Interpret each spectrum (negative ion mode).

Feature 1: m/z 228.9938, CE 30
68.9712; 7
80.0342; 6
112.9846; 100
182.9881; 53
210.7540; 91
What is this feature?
Likely inorganic or metal-containing ion. Observed at 7.6 min.

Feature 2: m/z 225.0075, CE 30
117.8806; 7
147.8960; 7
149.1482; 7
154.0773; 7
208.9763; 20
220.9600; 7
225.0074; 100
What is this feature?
Likely inorganic or metal-containing ion. The spectrum may be mixed. Observed at 7.7 min.

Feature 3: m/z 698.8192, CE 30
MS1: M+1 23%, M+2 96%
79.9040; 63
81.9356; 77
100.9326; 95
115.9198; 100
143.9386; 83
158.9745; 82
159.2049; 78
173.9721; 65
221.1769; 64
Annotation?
Likely inorganic or metal-containing ion. Observed at 7.7 min.

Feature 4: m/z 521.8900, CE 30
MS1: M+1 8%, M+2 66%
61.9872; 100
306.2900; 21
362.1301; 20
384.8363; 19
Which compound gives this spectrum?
Likely inorganic or metal-containing ion. Observed at 7.7 min.

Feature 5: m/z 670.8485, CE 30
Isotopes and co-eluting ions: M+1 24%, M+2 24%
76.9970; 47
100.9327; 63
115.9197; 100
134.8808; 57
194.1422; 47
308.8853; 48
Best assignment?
Likely inorganic or metal-containing ion. Observed at 7.7 min.

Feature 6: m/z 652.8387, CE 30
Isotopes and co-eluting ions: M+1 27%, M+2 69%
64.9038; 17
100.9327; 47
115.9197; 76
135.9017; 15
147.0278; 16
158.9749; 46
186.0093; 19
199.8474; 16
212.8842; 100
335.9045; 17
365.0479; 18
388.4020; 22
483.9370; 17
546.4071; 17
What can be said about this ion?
Likely inorganic or metal-containing ion. Observed at 7.7 min.

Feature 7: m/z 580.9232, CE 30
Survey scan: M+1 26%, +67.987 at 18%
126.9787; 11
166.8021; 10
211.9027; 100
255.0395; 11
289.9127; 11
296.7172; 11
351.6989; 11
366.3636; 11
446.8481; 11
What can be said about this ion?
Likely inorganic or metal-containing ion. Observed at 7.7 min.

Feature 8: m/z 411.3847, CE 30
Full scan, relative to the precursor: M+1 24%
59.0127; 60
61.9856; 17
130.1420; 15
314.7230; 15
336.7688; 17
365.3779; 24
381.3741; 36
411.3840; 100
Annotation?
Precursor loses CH2O to 381.3741, CH2O2 to 365.3779. Observed at 7.7 min.

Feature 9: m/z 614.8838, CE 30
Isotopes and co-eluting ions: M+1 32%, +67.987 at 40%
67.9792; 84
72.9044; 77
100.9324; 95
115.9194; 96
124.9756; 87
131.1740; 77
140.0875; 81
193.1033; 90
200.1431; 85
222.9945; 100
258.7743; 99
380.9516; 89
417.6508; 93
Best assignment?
Likely inorganic or metal-containing ion. Observed at 7.8 min.

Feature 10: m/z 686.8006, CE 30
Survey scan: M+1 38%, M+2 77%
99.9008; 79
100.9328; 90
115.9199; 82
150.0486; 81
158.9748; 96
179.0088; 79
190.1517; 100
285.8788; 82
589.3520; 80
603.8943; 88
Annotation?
Likely inorganic or metal-containing ion. Observed at 7.8 min.

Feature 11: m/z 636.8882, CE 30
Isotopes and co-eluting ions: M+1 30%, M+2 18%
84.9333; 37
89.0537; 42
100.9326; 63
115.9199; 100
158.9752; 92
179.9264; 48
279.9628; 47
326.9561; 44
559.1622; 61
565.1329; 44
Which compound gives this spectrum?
Likely inorganic or metal-containing ion. Observed at 7.8 min.

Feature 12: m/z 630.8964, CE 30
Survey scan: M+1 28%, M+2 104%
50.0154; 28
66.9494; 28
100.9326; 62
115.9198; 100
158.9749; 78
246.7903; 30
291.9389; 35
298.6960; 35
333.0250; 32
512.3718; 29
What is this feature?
Likely inorganic or metal-containing ion. Observed at 7.8 min.

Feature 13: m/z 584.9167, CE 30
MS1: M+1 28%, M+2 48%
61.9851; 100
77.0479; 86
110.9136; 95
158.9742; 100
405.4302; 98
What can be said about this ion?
Likely inorganic or metal-containing ion. Observed at 7.8 min.

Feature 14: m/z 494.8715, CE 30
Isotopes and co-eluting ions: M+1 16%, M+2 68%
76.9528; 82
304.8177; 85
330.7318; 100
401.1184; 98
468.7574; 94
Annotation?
Likely inorganic or metal-containing ion. Observed at 7.8 min.

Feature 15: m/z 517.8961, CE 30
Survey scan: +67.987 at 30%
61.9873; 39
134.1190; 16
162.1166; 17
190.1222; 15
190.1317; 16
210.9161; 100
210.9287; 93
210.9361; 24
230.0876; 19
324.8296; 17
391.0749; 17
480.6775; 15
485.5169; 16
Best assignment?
Likely inorganic or metal-containing ion. Observed at 7.8 min.

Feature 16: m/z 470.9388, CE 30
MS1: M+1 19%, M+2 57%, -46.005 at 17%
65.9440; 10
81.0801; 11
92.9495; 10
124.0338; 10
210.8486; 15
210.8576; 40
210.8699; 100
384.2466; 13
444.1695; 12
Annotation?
Likely inorganic or metal-containing ion. Observed at 7.8 min.

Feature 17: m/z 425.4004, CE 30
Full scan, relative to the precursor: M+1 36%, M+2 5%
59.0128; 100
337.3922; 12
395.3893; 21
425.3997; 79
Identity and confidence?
Ion formula probably C27H53O3-. Observed at 7.9 min.
Assigned peaks: m/z 59.0128 C2H3O2- | m/z 395.3893 C26H51O2- | m/z 425.3997 C27H53O3- (precursor)

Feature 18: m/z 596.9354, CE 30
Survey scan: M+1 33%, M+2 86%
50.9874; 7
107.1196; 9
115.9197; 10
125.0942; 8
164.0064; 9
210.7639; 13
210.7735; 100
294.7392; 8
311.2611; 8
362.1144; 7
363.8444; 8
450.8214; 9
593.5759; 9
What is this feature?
Likely inorganic or metal-containing ion. Observed at 7.9 min.

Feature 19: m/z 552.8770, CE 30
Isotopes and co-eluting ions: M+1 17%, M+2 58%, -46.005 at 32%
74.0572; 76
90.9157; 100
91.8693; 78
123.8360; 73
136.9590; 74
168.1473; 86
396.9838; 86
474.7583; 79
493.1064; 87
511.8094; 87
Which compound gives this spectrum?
Likely inorganic or metal-containing ion. Observed at 8.0 min.

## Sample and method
Mass spectrometer: Thermo Q Exactive HF-X Orbitrap
Run type: pooled QC
Method: reversed phase C30, polarity switching
This injection: sample source: Plasma VLDL Fraction; sec fraction: QC Pool; material: Blood (plasma); chromatography: Reversed phase; Thermo Accucore C30 (150 x 2.1 mm, 2.6 µm)
Dataset: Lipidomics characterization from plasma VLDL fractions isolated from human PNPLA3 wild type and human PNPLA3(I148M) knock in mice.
